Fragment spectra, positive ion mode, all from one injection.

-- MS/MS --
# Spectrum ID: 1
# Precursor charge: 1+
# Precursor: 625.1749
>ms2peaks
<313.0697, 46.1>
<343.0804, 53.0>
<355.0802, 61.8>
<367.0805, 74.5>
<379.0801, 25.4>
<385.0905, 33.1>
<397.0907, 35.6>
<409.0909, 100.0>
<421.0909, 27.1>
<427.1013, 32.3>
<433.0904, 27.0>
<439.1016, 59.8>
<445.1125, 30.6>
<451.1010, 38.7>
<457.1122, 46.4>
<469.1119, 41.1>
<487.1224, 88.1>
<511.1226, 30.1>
The ion is C28H33O16+. tR 235 s.
Fragment ions: 313.0697 = C17H13O6+; 343.0804 = C18H15O7+; 355.0802 = C19H15O7+; 367.0805 = C20H15O7+; 385.0905 = C20H17O8+; 397.0907 = C21H17O8+; 427.1013 = C22H19O9+ loss of C6H14O7; 445.1125 = C22H21O10+ loss of C6H12O6; 457.1122 = C23H21O10+ loss of C5H12O6; 487.1224 = C24H23O11+ loss of C4H10O5; 511.1226 = C26H23O11+ loss of C2H10O5

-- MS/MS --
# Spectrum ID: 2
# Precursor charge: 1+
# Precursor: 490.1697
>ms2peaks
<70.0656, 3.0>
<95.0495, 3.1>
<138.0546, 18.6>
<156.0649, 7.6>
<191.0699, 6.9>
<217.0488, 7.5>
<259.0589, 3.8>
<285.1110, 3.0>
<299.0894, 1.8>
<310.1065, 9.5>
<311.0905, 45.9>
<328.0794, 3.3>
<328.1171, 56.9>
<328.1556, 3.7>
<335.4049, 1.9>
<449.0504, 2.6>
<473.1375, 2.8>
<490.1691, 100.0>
C24H28NO10+; most likely C24H27NO10 as [M+H]+. No structure assigned. tR 236 s.
Fragment ions: 70.0656 = C4H8N+; 95.0495 = C6H7O+; 138.0546 = C7H8NO2+; 156.0649 = C7H10NO3+; 191.0699 = C11H11O3+; 217.0488 = C12H9O4+; 285.1110 = C17H17O4+; 310.1065 = C18H16NO4+ loss of C6H12O6; 311.0905 = C18H15O5+ loss of C6H13NO5; 328.1171 = C18H18NO5+ loss of C6H10O5; 328.1556 = C19H22NO4+ loss of C5H6O6; 490.1691 = C24H28NO10+ precursor

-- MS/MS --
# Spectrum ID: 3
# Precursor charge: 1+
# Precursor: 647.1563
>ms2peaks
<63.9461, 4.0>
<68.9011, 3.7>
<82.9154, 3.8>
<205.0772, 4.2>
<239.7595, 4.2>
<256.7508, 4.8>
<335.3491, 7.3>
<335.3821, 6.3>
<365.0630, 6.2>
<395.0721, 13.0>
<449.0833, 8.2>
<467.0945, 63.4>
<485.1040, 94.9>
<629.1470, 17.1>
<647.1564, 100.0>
C28H32NaO16+; most likely C28H32O16 as [M+Na]+. No structure assigned. tR 237 s.
Candidates for C28H32O16 [M+Na]+, with the chance of each: 7-O-glucosylisoscoparin, COc1cc(-c2cc(=O)c3c(O)c(C4OC(CO)C(O)C(O)C4O)c(OC4OC(CO)C(O)C(O)C4O)cc3o2)ccc1O (0.10); Isoscoparin 2''-O-glucoside, COc1cc(-c2cc(=O)c3c(O)c(C4OC(CO)C(O)C(O)C4OC4OC(CO)C(O)C(O)C4O)c(O)cc3o2)ccc1O (0.03); other (0.87)
Fragment ions: 365.0630 = C18H14NaO7+; 395.0721 = C19H16NaO8+; 449.0833 = C22H18NaO9+ loss of C6H14O7; 467.0945 = C22H20NaO10+ loss of C6H12O6; 485.1040 = C22H22NaO11+ loss of C6H10O5; 629.1470 = C28H30NaO15+ loss of H2O; 647.1564 = C28H32NaO16+ precursor

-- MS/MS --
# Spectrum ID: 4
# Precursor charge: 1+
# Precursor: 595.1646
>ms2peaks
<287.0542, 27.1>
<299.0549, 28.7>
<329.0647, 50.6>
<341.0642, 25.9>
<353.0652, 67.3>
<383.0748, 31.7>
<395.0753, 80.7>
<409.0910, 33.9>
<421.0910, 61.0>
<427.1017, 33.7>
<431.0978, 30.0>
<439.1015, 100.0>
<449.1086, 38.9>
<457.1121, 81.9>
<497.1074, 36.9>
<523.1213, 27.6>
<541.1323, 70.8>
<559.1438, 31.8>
The ion is C27H31O15+. tR 237 s.
Fragment ions: 287.0542 = C15H11O6+; 299.0549 = C16H11O6+; 329.0647 = C17H13O7+; 341.0642 = C18H13O7+; 353.0652 = C19H13O7+; 383.0748 = C20H15O8+; 427.1017 = C22H19O9+ loss of C5H12O6; 431.0978 = C21H19O10+ loss of C6H12O5; 449.1086 = C21H21O11+ loss of C6H10O4; 457.1121 = C23H21O10+ loss of C4H10O5; 497.1074 = C25H21O11+ loss of C2H10O4; 523.1213 = C27H23O11+ loss of H8O4; 541.1323 = C27H25O12+ loss of 3 H2O; 559.1438 = C27H27O13+ loss of 2 H2O

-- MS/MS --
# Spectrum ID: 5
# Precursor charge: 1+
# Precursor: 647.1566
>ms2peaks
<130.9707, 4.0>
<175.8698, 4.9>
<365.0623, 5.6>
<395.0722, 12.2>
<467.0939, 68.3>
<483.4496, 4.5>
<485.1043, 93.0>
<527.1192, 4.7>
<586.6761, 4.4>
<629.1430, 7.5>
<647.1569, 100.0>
The ion is C28H32NaO16+. tR 238 s.
Fragment ions: 365.0623 = C18H14NaO7+; 395.0722 = C19H16NaO8+; 467.0939 = C22H20NaO10+ loss of C6H12O6; 485.1043 = C22H22NaO11+ loss of C6H10O5; 647.1569 = C28H32NaO16+ precursor

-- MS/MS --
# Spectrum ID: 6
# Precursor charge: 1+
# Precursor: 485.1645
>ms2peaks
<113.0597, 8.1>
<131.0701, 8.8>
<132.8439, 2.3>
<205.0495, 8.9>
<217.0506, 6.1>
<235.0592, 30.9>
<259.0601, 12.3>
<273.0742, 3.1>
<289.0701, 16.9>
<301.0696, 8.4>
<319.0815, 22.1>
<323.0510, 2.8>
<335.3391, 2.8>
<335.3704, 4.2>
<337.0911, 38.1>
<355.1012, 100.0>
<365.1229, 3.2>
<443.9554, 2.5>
Ion formula probably C22H29O12+. tR 238 s.
Fragment ions: 113.0597 = C6H9O2+; 131.0701 = C6H11O3+; 205.0495 = C11H9O4+; 217.0506 = C12H9O4+; 235.0592 = C12H11O5+; 259.0601 = C14H11O5+; 289.0701 = C15H13O6+ loss of C7H16O6; 319.0815 = C16H15O7+ loss of C6H14O5; 337.0911 = C16H17O8+ loss of C6H12O4; 355.1012 = C16H19O9+ loss of C6H10O3

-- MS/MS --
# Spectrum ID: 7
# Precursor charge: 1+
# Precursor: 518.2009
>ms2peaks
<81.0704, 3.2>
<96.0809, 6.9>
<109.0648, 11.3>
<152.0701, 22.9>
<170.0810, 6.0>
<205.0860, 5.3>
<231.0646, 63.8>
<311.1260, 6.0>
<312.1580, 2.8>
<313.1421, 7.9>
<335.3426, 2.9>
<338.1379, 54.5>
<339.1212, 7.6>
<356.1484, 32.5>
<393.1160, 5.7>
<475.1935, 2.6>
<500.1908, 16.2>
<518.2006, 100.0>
Ion formula probably C26H32NO10+. tR 239 s.
Fragment ions: 81.0704 = C6H9+; 96.0809 = C6H10N+; 109.0648 = C7H9O+; 152.0701 = C8H10NO2+; 170.0810 = C8H12NO3+; 205.0860 = C12H13O3+; 231.0646 = C13H11O4+; 338.1379 = C20H20NO4+ loss of C6H12O6; 356.1484 = C20H22NO5+ loss of C6H10O5; 500.1908 = C26H30NO9+ loss of H2O; 518.2006 = C26H32NO10+ precursor

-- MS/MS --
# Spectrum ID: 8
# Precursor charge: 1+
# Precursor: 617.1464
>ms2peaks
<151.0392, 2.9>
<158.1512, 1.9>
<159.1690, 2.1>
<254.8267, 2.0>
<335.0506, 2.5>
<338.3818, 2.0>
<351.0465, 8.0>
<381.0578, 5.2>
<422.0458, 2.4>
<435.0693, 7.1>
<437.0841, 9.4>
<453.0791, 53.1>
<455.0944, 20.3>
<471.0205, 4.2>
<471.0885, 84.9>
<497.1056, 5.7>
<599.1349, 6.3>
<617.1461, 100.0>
[M+Na]+ of C27H30O15; probably 2''-O-rhamnosylisoorietin, CC1OC(OC2C(c3c(O)cc4oc(-c5ccc(O)c(O)c5)cc(=O)c4c3O)OC(CO)C(O)C2O)C(O)C(O)C1O or a near isomer. tR 239 s.
Candidates for C27H30O15 [M+Na]+, with the chance of each: 2''-O-rhamnosylisoorietin, CC1OC(OC2C(c3c(O)cc4oc(-c5ccc(O)c(O)c5)cc(=O)c4c3O)OC(CO)C(O)C2O)C(O)C(O)C1O (0.26); Orientin 2''-O-rhamnoside, CC1OC(OC2C(c3c(O)cc(O)c4c(=O)cc(-c5ccc(O)c(O)c5)oc34)OC(CO)C(O)C2O)C(O)C(O)C1O (0.06); CC1OC(OC2C(c3c(O)cc(O)c4c(=O)c(O)c(-c5ccc(O)cc5)oc34)OC(CO)C(O)C2O)C(O)C(O)C1O (0.03); other (0.65)
Fragment ions: 351.0465 = C17H12NaO7+; 381.0578 = C18H14NaO8+; 435.0693 = C21H16NaO9+ loss of C6H14O6; 437.0841 = C21H18NaO9+ loss of C6H12O6; 453.0791 = C21H18NaO10+ loss of C6H12O5; 455.0944 = C21H20NaO10+ loss of C6H10O5; 471.0885 = C21H20NaO11+ loss of C6H10O4; 497.1056 = C23H22NaO11+ loss of C4H8O4; 599.1349 = C27H28NaO14+ loss of H2O; 617.1461 = C27H30NaO15+ precursor

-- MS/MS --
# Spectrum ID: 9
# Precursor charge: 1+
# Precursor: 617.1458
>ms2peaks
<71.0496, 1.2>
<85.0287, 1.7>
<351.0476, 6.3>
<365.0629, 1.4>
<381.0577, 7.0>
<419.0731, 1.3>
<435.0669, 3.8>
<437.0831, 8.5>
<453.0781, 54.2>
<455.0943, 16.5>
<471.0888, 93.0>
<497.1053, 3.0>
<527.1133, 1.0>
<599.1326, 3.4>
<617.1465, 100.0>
[M+Na]+ of C27H30O15; probably 2''-O-rhamnosylisoorietin, CC1OC(OC2C(c3c(O)cc4oc(-c5ccc(O)c(O)c5)cc(=O)c4c3O)OC(CO)C(O)C2O)C(O)C(O)C1O or a near isomer. tR 240 s.
Candidates for C27H30O15 [M+Na]+, with the chance of each: 2''-O-rhamnosylisoorietin, CC1OC(OC2C(c3c(O)cc4oc(-c5ccc(O)c(O)c5)cc(=O)c4c3O)OC(CO)C(O)C2O)C(O)C(O)C1O (0.26); Orientin 2''-O-rhamnoside, CC1OC(OC2C(c3c(O)cc(O)c4c(=O)cc(-c5ccc(O)c(O)c5)oc34)OC(CO)C(O)C2O)C(O)C(O)C1O (0.06); CC1OC(OC2C(c3c(O)cc(O)c4c(=O)c(O)c(-c5ccc(O)cc5)oc34)OC(CO)C(O)C2O)C(O)C(O)C1O (0.03); other (0.65)
Fragment ions: 351.0476 = C17H12NaO7+; 381.0577 = C18H14NaO8+; 435.0669 = C21H16NaO9+ loss of C6H14O6; 437.0831 = C21H18NaO9+ loss of C6H12O6; 453.0781 = C21H18NaO10+ loss of C6H12O5; 455.0943 = C21H20NaO10+ loss of C6H10O5; 471.0888 = C21H20NaO11+ loss of C6H10O4; 617.1465 = C27H30NaO15+ precursor

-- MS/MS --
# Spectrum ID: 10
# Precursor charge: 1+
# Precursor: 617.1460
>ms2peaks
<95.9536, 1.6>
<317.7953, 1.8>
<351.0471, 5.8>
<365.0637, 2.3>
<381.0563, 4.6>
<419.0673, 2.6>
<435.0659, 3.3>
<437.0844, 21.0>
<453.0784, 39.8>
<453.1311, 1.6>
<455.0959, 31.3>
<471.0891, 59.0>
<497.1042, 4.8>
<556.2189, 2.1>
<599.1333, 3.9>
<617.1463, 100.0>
[M+Na]+ of C27H30O15; probably 2''-O-rhamnosylisoorietin, CC1OC(OC2C(c3c(O)cc4oc(-c5ccc(O)c(O)c5)cc(=O)c4c3O)OC(CO)C(O)C2O)C(O)C(O)C1O or a near isomer. tR 241 s.
Candidates for C27H30O15 [M+Na]+, with the chance of each: 2''-O-rhamnosylisoorietin, CC1OC(OC2C(c3c(O)cc4oc(-c5ccc(O)c(O)c5)cc(=O)c4c3O)OC(CO)C(O)C2O)C(O)C(O)C1O (0.25); Orientin 2''-O-rhamnoside, CC1OC(OC2C(c3c(O)cc(O)c4c(=O)cc(-c5ccc(O)c(O)c5)oc34)OC(CO)C(O)C2O)C(O)C(O)C1O (0.06); CC1OC(OC2C(c3c(O)cc(O)c4c(=O)c(O)c(-c5ccc(O)cc5)oc34)OC(CO)C(O)C2O)C(O)C(O)C1O (0.03); other (0.66)
Fragment ions: 351.0471 = C17H12NaO7+; 437.0844 = C21H18NaO9+ loss of C6H12O6; 453.0784 = C21H18NaO10+ loss of C6H12O5; 455.0959 = C21H20NaO10+ loss of C6H10O5; 471.0891 = C21H20NaO11+ loss of C6H10O4; 497.1042 = C23H22NaO11+ loss of C4H8O4; 617.1463 = C27H30NaO15+ precursor

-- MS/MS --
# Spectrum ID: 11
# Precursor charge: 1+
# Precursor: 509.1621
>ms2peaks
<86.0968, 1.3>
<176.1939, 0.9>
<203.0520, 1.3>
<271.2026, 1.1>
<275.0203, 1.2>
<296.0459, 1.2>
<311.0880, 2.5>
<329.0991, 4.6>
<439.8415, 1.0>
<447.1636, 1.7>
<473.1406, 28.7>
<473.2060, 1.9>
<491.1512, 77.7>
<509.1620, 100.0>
C22H30NaO12+; most likely C22H30O12 as [M+Na]+. No structure assigned. This scan alone may not settle the call. tR 243 s.
Fragment ions: 329.0991 = C16H18NaO6+ loss of C6H12O6; 491.1512 = C22H28NaO11+ loss of H2O; 509.1620 = C22H30NaO12+ precursor

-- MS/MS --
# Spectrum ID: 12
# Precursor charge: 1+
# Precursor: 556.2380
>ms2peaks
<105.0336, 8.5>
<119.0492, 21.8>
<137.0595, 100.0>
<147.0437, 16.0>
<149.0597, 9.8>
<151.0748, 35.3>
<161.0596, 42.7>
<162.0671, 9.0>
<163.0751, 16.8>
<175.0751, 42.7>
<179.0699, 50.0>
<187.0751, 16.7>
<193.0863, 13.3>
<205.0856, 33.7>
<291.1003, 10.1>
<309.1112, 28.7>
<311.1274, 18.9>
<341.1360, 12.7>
[M+NH4]+ of C26H34O12; a weak lead is COc1cc(C(OC2OC(CO)C(O)C(O)C2O)C(CO)Oc2ccc(C=CCO)cc2OC)ccc1O or something close to it. tR 244 s.
Candidates for C26H34O12 [M+NH4]+, with the chance of each: Citrusin A, COc1cc(C=CCO)ccc1OC(CO)C(O)c1ccc(OC2OC(CO)C(O)C(O)C2O)c(OC)c1 (0.30); COc1ccc(C(OC2OC(CO)C(O)C(O)C2O)C(CO)Oc2ccc(C=CCO)cc2OC)cc1O (0.13); COc1cc(C(OC2OC(CO)C(O)C(O)C2O)C(CO)Oc2ccc(C=CCO)cc2OC)ccc1O (0.11); COc1cc(C(O)C(CO)Oc2ccc(C=CCOC3OC(CO)C(O)C(O)C3O)cc2OC)ccc1O (0.07); COc1cc(C(O)C(COC2OC(CO)C(O)C(O)C2O)Oc2ccc(C=CCO)cc2OC)ccc1O (0.07); other (0.32)
Fragment ions: 105.0336 = C7H5O+; 119.0492 = C8H7O+; 137.0595 = C8H9O2+; 147.0437 = C9H7O2+; 149.0597 = C9H9O2+; 151.0748 = C9H11O2+; 161.0596 = C10H9O2+; 163.0751 = C10H11O2+; 175.0751 = C11H11O2+; 179.0699 = C10H11O3+; 187.0751 = C12H11O2+; 193.0863 = C11H13O3+; 205.0856 = C12H13O3+

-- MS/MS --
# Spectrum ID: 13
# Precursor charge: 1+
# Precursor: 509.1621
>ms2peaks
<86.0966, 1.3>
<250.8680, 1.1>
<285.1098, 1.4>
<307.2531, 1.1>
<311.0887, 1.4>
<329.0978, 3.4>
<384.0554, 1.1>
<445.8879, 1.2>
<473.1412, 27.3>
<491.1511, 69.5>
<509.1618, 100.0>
C22H30NaO12+; most likely C22H30O12 as [M+Na]+. No structure assigned. This scan alone may not settle the call. tR 244 s.
Fragment ions: 491.1511 = C22H28NaO11+ loss of H2O; 509.1618 = C22H30NaO12+ precursor

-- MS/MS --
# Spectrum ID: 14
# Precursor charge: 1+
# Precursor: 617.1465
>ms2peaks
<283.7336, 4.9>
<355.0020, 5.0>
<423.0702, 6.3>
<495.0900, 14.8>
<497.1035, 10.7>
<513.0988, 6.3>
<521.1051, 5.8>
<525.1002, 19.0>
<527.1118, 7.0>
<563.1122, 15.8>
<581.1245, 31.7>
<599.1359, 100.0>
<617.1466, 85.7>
Likely Vicenin 2, O=c1cc(-c2ccc(O)cc2)oc2c(C3OC(CO)C(O)C(O)C3O)c(O)c(C3OC(CO)C(O)C(O)C3O)c(O)c12 (C27H30O15, [M+Na]+). tR 244 s.
Candidates for C27H30O15 [M+Na]+, with the chance of each: Vicenin 2, O=c1cc(-c2ccc(O)cc2)oc2c(C3OC(CO)C(O)C(O)C3O)c(O)c(C3OC(CO)C(O)C(O)C3O)c(O)c12 (0.77); O=c1c(-c2ccc(O)cc2)coc2c(C3OC(CO)C(O)C(O)C3O)c(O)c(C3OC(CO)C(O)C(O)C3O)c(O)c12 (0.04); other (0.19)
Fragment ions: 423.0702 = C20H16NaO9+ loss of C7H14O6; 495.0900 = C23H20NaO11+ loss of C4H10O4; 497.1035 = C23H22NaO11+ loss of C4H8O4; 513.0988 = C23H22NaO12+ loss of C4H8O3; 525.1002 = C24H22NaO12+ loss of C3H8O3; 599.1359 = C27H28NaO14+ loss of H2O; 617.1466 = C27H30NaO15+ precursor

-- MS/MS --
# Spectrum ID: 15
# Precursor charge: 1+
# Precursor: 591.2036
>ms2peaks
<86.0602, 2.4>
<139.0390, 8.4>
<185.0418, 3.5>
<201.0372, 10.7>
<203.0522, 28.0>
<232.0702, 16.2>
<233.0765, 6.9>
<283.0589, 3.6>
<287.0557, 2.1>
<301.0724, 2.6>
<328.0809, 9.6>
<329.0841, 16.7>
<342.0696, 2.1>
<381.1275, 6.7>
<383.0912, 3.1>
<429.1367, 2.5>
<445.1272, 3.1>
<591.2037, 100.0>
C27H36NaO13+; most likely C27H36O13 as [M+Na]+. No structure assigned. tR 244 s.
Candidates for C27H36O13 [M+Na]+, with the chance of each: Guaiacylglycerol beta-sinapyl ether 7-O-glucoside, COc1cc(C(OC2OC(CO)C(O)C(O)C2O)C(CO)Oc2c(OC)cc(C=CCO)cc2OC)ccc1O (0.46); COc1cc(C=CCO)ccc1OC(CO)C(OC1OC(CO)C(O)C(O)C1O)c1cc(OC)c(O)c(OC)c1 (0.13); Citrusin B, COc1cc(C(O)C(CO)Oc2c(OC)cc(C=CCO)cc2OC)ccc1OC1OC(CO)C(O)C(O)C1O (0.06); other (0.35)
Fragment ions: 139.0390 = C7H7O3+; 185.0418 = C6H10NaO5+; 201.0372 = C6H10NaO6+; 203.0522 = C6H12NaO6+; 232.0702 = C11H13NaO4+•; 287.0557 = C15H11O6+; 301.0724 = C16H13O6+; 328.0809 = C14H16O9+•; 329.0841 = C12H18NaO9+; 429.1367 = C17H26NaO11+ loss of C10H10O2; 591.2037 = C27H36NaO13+ precursor

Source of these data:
Species: Senna alexandrina
MS platform: Orbitrap Fusion
Study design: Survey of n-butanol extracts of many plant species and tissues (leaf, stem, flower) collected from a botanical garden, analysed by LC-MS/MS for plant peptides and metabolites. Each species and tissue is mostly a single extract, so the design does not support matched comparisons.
Material: flower
Setting: botanical garden, adult live plants
Dataset: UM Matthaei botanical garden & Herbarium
